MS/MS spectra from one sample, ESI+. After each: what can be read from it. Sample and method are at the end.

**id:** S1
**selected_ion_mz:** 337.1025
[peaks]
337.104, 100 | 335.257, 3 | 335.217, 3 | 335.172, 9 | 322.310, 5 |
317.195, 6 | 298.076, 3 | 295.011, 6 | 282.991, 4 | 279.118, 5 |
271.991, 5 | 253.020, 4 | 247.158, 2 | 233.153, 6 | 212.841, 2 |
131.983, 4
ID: Best ion formula, uncertain: C18H18NaO5+. This ion alone may not settle the call. tR 162 s.

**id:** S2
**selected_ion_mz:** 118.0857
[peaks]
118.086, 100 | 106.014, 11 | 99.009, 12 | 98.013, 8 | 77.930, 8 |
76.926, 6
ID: Best ion formula, uncertain: C5H12NO2+. tR 387 s.

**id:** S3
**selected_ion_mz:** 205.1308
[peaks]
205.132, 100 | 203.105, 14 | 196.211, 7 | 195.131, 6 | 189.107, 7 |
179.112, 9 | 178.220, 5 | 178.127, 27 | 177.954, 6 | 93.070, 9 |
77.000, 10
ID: Composition C10H18N2NaO+; not identified further. A better scan would help confirm this. tR 167 s.

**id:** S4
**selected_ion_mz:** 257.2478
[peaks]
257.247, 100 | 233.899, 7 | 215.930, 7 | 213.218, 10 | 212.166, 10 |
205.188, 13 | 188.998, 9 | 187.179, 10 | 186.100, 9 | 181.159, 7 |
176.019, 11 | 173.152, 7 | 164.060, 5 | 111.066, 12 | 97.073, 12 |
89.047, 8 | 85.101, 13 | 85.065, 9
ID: Best ion formula, uncertain: C16H33O2+. tR 409 s.

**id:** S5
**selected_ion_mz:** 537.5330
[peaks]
537.534, 100 <C34H69N2O2+ (precursor)> | 519.546, 3 | 419.238, 2 | 405.297, 2 | 363.178, 3 |
349.860, 2 | 346.779, 2 | 333.272, 4 | 300.312, 12 | 299.345, 3 |
299.307, 67 <C18H39N2O+> | 284.287, 4 | 283.283, 24 | 282.278, 95 <C18H36NO+> | 281.294, 62 <C18H37N2+> |
239.160, 2 | 137.060, 4 | 99.045, 2 | 95.085, 2 | 93.071, 2
ID: Tentatively N-[2-(hexadecanoylamino)ethyl]hexadecanamide, CCCCCCCCCCCCCCCC(=O)NCCNC(=O)CCCCCCCCCCCCCCC or a related isomer (C34H68N2O2, [M+H]+). Class: Fatty Acyls. (p = 0.66). tR 454 s.
Structure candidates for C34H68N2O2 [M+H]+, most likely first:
- 66% N-[2-(hexadecanoylamino)ethyl]hexadecanamide, CCCCCCCCCCCCCCCC(=O)NCCNC(=O)CCCCCCCCCCCCCCC
- 34% other

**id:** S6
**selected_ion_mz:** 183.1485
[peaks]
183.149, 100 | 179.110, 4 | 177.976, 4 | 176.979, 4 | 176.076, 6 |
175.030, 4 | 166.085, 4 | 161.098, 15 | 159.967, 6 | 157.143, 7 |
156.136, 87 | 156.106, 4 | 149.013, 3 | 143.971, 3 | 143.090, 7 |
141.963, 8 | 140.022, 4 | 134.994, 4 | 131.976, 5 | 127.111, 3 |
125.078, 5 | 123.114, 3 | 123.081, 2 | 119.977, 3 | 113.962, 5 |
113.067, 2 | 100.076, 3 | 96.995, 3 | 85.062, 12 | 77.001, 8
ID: Composition C10H19N2O+; not identified further. A better scan would help confirm this. Some main peaks are unassigned, so the spectrum may be mixed. tR 168 s.

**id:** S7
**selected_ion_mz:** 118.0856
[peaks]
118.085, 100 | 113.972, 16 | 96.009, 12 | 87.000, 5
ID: Composition C5H12NO2+; not identified further. A better scan would help confirm this. tR 290 s.

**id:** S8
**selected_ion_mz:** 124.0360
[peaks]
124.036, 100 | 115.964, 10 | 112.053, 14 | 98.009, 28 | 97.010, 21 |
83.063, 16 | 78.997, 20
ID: Best ion formula, uncertain: C4H7NNaO2+. A better scan would help confirm this. tR 404 s.

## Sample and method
Run details: blank or medium control
